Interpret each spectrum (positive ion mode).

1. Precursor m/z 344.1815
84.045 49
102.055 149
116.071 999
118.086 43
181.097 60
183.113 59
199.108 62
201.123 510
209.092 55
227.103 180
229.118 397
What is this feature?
[M+H]+ of C15H25N3O6; probably Glu-Val-Pro, CC(C)C(NC(=O)C(N)CCC(=O)O)C(=O)N1CCCC1C(=O)O or a near isomer. Class: Carboxylic acids and derivatives. Retention time: 37 s.
Peaks: 84.045 C4H6NO+; 102.055 C4H8NO2+; 116.071 C5H10NO2+; 118.086 C5H12NO2+; 181.097 C9H13N2O2+; 183.113 C9H15N2O2+; 199.108 C9H15N2O3+; 201.123 C9H17N2O3+; 209.092 C10H13N2O3+; 227.103 C10H15N2O4+; 229.118 C10H17N2O4+
Structure candidates for C15H25N3O6 [M+H]+, most likely first: Glu-Val-Pro, CC(C)C(NC(=O)C(N)CCC(=O)O)C(=O)N1CCCC1C(=O)O, p=0.72; none of these, p=0.28

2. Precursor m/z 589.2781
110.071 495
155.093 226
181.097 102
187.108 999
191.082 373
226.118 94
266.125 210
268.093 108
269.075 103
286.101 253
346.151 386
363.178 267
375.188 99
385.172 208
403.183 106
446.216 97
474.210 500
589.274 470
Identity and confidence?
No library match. No confident formula. Low-mass fragments fit 155.093 C6H11N4O+, 110.071 C5H8N3+. Often a marker: 110.071 (histidine immonium); isomers are possible. Retention time: 40 s.

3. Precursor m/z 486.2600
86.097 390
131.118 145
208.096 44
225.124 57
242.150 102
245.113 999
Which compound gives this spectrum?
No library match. Tentative formulas, best first: C26H36N3O6+ (score 0.54, explains 100%). If C26H36N3O6+: peaks explained: 245.113 C10H17N2O5+, 242.150 C11H20N3O3+, 225.124 C11H17N2O3+, 208.096 C11H14NO3+, 131.118 C6H15N2O+, 86.097 C5H12N+. Retention time: 42 s.

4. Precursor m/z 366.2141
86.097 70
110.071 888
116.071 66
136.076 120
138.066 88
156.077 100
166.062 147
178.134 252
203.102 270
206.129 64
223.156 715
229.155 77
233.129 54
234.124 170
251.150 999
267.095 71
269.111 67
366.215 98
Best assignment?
Likely formula C17H27N5O4 ([M+H]+, ion C17H28N5O4+). Class: Carboxylic acids and derivatives. Retention time: 42 s.
Peaks: 86.097 C5H12N+; 110.071 C5H8N3+; 116.071 C5H10NO2+; 136.076 C8H10NO+; 138.066 C6H8N3O+; 156.077 C6H10N3O2+; 166.062 C7H8N3O2+; 178.134 C10H16N3+; 203.102 C8H15N2O4+; 206.129 C11H16N3O+; 223.156 C11H19N4O+; 229.155 C11H21N2O3+; 233.129 C13H17N2O2+; 234.124 C12H16N3O2+; 251.150 C12H19N4O2+; 366.215 precursor
Structure candidates for C17H27N5O4 [M+H]+, most likely first: CCC(C)C(NC(=O)C(N)Cc1cnc[nH]1)C(=O)N1CCCC1C(=O)O, p=0.17; CC(C)CC(NC(=O)C(N)Cc1cnc[nH]1)C(=O)N1CCCC1C(=O)O, p=0.16; none of these, p=0.67

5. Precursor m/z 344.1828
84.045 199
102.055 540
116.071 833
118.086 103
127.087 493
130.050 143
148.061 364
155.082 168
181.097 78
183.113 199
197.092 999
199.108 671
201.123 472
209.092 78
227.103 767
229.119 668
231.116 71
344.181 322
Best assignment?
Tentatively Glu-Val-Pro, CC(C)C(NC(=O)C(N)CCC(=O)O)C(=O)N1CCCC1C(=O)O or a related isomer (C15H25N3O6, [M+H]+). Class: Carboxylic acids and derivatives. Retention time: 43 s.
Peaks: 84.045 C4H6NO+; 102.055 C4H8NO2+; 116.071 C5H10NO2+; 118.086 C5H12NO2+; 127.087 C6H11N2O+; 130.050 C5H8NO3+; 148.061 C5H10NO4+; 155.082 C7H11N2O2+; 181.097 C9H13N2O2+; 183.113 C9H15N2O2+; 197.092 C9H13N2O3+; 199.108 C9H15N2O3+; 201.123 C9H17N2O3+; 209.092 C10H13N2O3+; 227.103 C10H15N2O4+; 229.119 C10H17N2O4+; 344.181 precursor
Structure candidates for C15H25N3O6 [M+H]+, most likely first: Glu-Val-Pro, CC(C)C(NC(=O)C(N)CCC(=O)O)C(=O)N1CCCC1C(=O)O, p=0.65; none of these, p=0.35

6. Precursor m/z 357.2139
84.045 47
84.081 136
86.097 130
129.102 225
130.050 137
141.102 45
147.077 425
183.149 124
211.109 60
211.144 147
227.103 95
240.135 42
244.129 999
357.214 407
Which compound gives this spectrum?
Tentatively Ile-Pro-Gln, CCC(C)C(N)C(=O)N1CCCC1C(=O)NC(CCC(N)=O)C(=O)O or a related isomer (C16H28N4O5, [M+H]+). Retention time: 44 s.
Peaks: 84.045 C4H6NO+; 84.081 C5H10N+; 86.097 C5H12N+; 129.102 C6H13N2O+; 130.050 C5H8NO3+; 141.102 C7H13N2O+; 147.077 C5H11N2O3+; 183.149 C10H19N2O+; 211.109 C10H15N2O3+; 211.144 C11H19N2O2+; 227.103 C10H15N2O4+; 240.135 C11H18N3O3+; 244.129 C10H18N3O4+; 357.214 precursor
Structure candidates for C16H28N4O5 [M+H]+, most likely first: Ile-Pro-Gln, CCC(C)C(N)C(=O)N1CCCC1C(=O)NC(CCC(N)=O)C(=O)O, p=0.38; Leu-Pro-Gln, CC(C)CC(N)C(=O)N1CCCC1C(=O)NC(CCC(N)=O)C(=O)O, p=0.20; none of these, p=0.42

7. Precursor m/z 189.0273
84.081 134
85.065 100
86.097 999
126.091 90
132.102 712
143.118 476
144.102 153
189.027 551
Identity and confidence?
Ion formula C7H6N2NaO3+; adduct and structure open. This ion alone may not settle the call. Some main peaks are unassigned, so the spectrum may be mixed. Retention time: 45 s.

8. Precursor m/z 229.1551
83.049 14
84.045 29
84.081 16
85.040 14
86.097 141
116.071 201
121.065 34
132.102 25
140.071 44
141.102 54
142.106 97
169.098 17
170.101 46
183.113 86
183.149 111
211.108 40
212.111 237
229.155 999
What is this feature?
Ion formula C11H21N2O3+; adduct and structure open. Possibly formed in the source. Retention time: 45 s.
Peaks: 83.049 C5H7O+; 84.045 C4H6NO+; 84.081 C5H10N+; 85.040 C3H5N2O+; 86.097 C5H12N+; 116.071 C5H10NO2+; 121.065 C8H9O+; 132.102 C6H14NO2+ (loss of C5H7NO); 140.071 C7H10NO2+ (loss of C4H11NO); 141.102 C7H13N2O+ (loss of C4H8O2); 169.098 C8H13N2O2+ (loss of C3H8O); 183.113 C9H15N2O2+ (loss of C2H6O); 183.149 C10H19N2O+ (loss of CH2O2); 229.155 precursor

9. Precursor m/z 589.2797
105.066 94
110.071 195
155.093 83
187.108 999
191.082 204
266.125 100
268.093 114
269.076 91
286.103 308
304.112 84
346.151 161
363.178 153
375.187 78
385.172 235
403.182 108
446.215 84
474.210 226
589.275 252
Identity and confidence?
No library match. No confident formula. Low-mass fragments fit 155.093 C6H11N4O+, 110.071 C5H8N3+, 105.066 C3H9N2O2+. Often a marker: 110.071 (histidine immonium); isomers are possible. Retention time: 46 s.

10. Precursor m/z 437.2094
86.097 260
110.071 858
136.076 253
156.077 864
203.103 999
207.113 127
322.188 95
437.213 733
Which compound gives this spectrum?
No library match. No confident formula. Low-mass fragments fit 156.077 C6H10N3O2+, 136.076 C8H10NO+, 110.071 C5H8N3+, 86.097 C5H12N+. Often a marker: 136.076 (tyrosine immonium), 110.071 (histidine immonium), 86.097 (leucine or isoleucine immonium); isomers are possible. Retention time: 47 s.

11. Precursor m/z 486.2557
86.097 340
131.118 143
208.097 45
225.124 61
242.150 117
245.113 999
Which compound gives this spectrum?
Best ion formula, uncertain: C21H36N5O8+. Retention time: 48 s.
Peaks: 86.097 C5H12N+; 131.118 C6H15N2O+; 208.097 C11H14NO3+; 225.124 C11H17N2O3+; 242.150 C11H20N3O3+; 245.113 C10H17N2O5+

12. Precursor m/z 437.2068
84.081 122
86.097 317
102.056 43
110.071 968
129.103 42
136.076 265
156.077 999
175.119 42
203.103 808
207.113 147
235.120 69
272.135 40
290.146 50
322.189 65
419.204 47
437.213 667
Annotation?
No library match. No confident formula. Low-mass fragments fit 156.077 C6H10N3O2+, 136.076 C8H10NO+, 110.071 C5H8N3+, 86.097 C5H12N+, 84.081 C5H10N+. Often a marker: 136.076 (tyrosine immonium), 110.071 (histidine immonium), 86.097 (leucine or isoleucine immonium); isomers are possible. Retention time: 48 s.

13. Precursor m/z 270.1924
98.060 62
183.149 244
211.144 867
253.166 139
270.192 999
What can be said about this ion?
Tentatively cyclo(L-Leu-Arg), CC(C)CC1NC(=O)C(CCCNC(=N)N)NC1=O or a related isomer (C12H23N5O2, [M+H]+). Class: Carboxylic acids and derivatives. Retention time: 50 s.
Peaks: 98.060 C5H8NO+; 183.149 C10H19N2O+ (loss of C2H5N3O); 211.144 C11H19N2O2+ (loss of CH5N3); 253.166 C12H21N4O2+ (loss of NH3); 270.192 precursor
Structure candidates for C12H23N5O2 [M+H]+, most likely first: cyclo(L-Leu-Arg), CC(C)CC1NC(=O)C(CCCNC(=N)N)NC1=O, p=0.36; CCC(C)C1NC(=O)C(CCCNC(=N)N)NC1=O (in silico), p=0.08; none of these, p=0.56

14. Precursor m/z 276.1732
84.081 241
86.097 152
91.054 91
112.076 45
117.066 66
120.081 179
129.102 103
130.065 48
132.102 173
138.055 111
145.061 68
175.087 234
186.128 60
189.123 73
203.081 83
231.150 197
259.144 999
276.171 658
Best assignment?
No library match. No confident formula. Low-mass fragments fit 132.102 C6H14NO2+, 129.102 C6H13N2O+, 120.081 C8H10N+, 117.066 C4H9N2O2+, 91.054 C7H7+, 86.097 C5H12N+, 84.081 C5H10N+. Often a marker: 120.081 (phenylalanine immonium), 86.097 (leucine or isoleucine immonium), 84.081 (lysine or pipecolate immonium); isomers are possible. Retention time: 51 s.

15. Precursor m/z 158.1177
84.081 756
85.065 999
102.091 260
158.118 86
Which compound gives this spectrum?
[M+H]+ of C8H15NO2; best candidate, uncertain: N-(4-oxopentyl)propanamide, CCC(=O)NCCCC(C)=O. Retention time: 52 s.
Peaks: 84.081 C5H10N+ (loss of C3H6O2); 85.065 C5H9O+ (loss of C3H7NO); 102.091 C5H12NO+ (loss of C3H4O); 158.118 precursor
Structure candidates for C8H15NO2 [M+H]+, most likely first: N-(4-oxopentyl)propanamide, CCC(=O)NCCCC(C)=O, p=0.70; none of these, p=0.30

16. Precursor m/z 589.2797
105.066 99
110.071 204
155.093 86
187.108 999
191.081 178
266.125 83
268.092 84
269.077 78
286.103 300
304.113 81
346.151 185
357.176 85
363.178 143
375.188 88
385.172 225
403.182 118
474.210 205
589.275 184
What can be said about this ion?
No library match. No confident formula. Low-mass fragments fit 155.093 C6H11N4O+, 110.071 C5H8N3+, 105.066 C3H9N2O2+. Often a marker: 110.071 (histidine immonium); isomers are possible. Retention time: 52 s.

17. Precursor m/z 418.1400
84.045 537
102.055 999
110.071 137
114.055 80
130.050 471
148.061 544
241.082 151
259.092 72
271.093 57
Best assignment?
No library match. No confident formula. Low-mass fragments fit 148.061 C5H10NO4+, 130.050 C5H8NO3+, 114.055 C5H8NO2+, 110.071 C5H8N3+, 102.055 C4H8NO2+, 84.045 C4H6NO+. Often a marker: 84.045 (glutamate or glutamine fragment); isomers are possible. Retention time: 54 s.

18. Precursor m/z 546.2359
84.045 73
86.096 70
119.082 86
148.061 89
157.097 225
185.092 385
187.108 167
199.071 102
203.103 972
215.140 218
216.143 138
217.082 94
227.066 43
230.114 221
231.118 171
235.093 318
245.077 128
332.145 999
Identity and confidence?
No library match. No confident formula. Low-mass fragments fit 157.097 C7H13N2O2+, 148.061 C5H10NO4+, 119.082 C4H11N2O2+, 86.096 C5H12N+, 84.045 C4H6NO+. Retention time: 54 s.

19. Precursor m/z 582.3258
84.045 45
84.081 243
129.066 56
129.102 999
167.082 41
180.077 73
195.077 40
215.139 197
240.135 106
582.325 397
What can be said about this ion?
Likely formula C26H43N7O8 ([M+H]+, ion C26H44N7O8+). Retention time: 55 s.
Peaks: 84.045 C4H6NO+; 84.081 C5H10N+; 129.066 C5H9N2O2+; 129.102 C6H13N2O+; 167.082 C8H11N2O2+; 180.077 C8H10N3O2+; 195.077 C9H11N2O3+; 215.139 C10H19N2O3+; 240.135 C11H18N3O3+; 582.325 precursor
Structure candidates for C26H43N7O8 [M+H]+, most likely first: CC(C)C(NC(=O)C1CCCN1C(=O)C(CCCCN)NC(=O)C(CCC(N)=O)NC(=O)C1CCC(=O)N1)C(=O)O (in silico), p=0.19; none of these, p=0.81

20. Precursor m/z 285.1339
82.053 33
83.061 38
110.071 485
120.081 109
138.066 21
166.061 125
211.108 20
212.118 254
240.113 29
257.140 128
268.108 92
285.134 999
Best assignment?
[M+H]+ of C15H16N4O2; probably CYCLO(-HIS-PHE), O=C1NC(Cc2cnc[nH]2)C(=O)NC1Cc1ccccc1 or a near isomer. Retention time: 55 s.
Peaks: 83.061 C4H7N2+; 110.071 C5H8N3+; 120.081 C8H10N+; 138.066 C6H8N3O+; 166.061 C7H8N3O2+; 212.118 C13H14N3+ (loss of C2H3NO2); 240.113 C14H14N3O+ (loss of CH3NO); 257.140 C14H17N4O+ (loss of CO); 268.108 C15H14N3O2+ (loss of NH3); 285.134 precursor
Structure candidates, most likely first: CYCLO(-HIS-PHE), O=C1NC(Cc2cnc[nH]2)C(=O)NC1Cc1ccccc1 as [M+H]+, p=0.71; Phe-his, NC(Cc1ccccc1)C(=O)NC(Cc1cnc[nH]1)C(=O)O as [M+H-H2O]+, p=0.09; none of these, p=0.20

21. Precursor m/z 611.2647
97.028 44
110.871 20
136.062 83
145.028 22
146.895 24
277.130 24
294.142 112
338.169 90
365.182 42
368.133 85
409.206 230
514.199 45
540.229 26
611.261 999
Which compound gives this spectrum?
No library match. No confident formula. Low-mass fragments fit 136.062 C5H6N5+, 97.028 C5H5O2+. Often a marker: 136.062 (protonated adenine); isomers are possible. Retention time: 55 s.

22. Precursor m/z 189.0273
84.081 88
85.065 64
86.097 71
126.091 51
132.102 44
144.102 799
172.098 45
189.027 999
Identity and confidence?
Ion formula C7H6N2NaO3+; adduct and structure open. This ion alone may not settle the call. Retention time: 57 s.

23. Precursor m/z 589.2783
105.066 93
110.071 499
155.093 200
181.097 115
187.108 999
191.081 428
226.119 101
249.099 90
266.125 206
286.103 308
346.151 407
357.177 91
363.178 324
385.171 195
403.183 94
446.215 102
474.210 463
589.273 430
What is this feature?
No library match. No confident formula. Low-mass fragments fit 155.093 C6H11N4O+, 110.071 C5H8N3+, 105.066 C3H9N2O2+. Often a marker: 110.071 (histidine immonium); isomers are possible. Retention time: 58 s.

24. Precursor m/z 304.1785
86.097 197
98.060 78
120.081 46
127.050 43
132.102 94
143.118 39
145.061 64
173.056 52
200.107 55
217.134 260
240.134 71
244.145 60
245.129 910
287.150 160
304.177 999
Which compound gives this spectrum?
[M+H]+ of C15H21N5O2; probably N=C(N)NCCCC1NC(=O)C(Cc2ccccc2)NC1=O or a near isomer. Retention time: 60 s.
Peaks: 86.097 C5H12N+; 98.060 C5H8NO+; 120.081 C8H10N+; 127.050 C5H7N2O2+; 132.102 C6H14NO2+; 143.118 C7H15N2O+; 200.107 C13H14NO+; 217.134 C13H17N2O+ (loss of C2H5N3O); 244.145 C14H18N3O+ (loss of CH4N2O); 245.129 C14H17N2O2+ (loss of CH5N3); 287.150 C15H19N4O2+ (loss of NH3); 304.177 precursor
Structure candidates for C15H21N5O2 [M+H]+, most likely first: N=C(N)NCCCC1NC(=O)C(Cc2ccccc2)NC1=O, p=0.72; none of these, p=0.28

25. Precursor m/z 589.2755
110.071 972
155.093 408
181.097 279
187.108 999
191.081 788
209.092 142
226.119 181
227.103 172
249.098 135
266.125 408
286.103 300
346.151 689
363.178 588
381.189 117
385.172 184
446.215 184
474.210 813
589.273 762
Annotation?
Best ion formula, uncertain: C26H37N8O8+. A better scan would help confirm this. Retention time: 60 s.
Peaks: 110.071 C5H8N3+; 155.093 C6H11N4O+; 181.097 C9H13N2O2+; 187.108 C8H15N2O3+; 191.081 C10H11N2O2+; 209.092 C10H13N2O3+; 226.119 C10H16N3O3+; 227.103 C10H15N2O4+; 249.098 C11H13N4O3+; 286.103 C11H16N3O6+; 381.189 C16H25N6O5+; 446.215 C20H28N7O5+; 474.210 C21H28N7O6+; 589.273 precursor

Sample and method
Source: Bacillus
MS platform: Q Exactive
Sample: medium: M solid medium; setting: 37 C incubation; strain: 6639
Study: Bacillus 6639
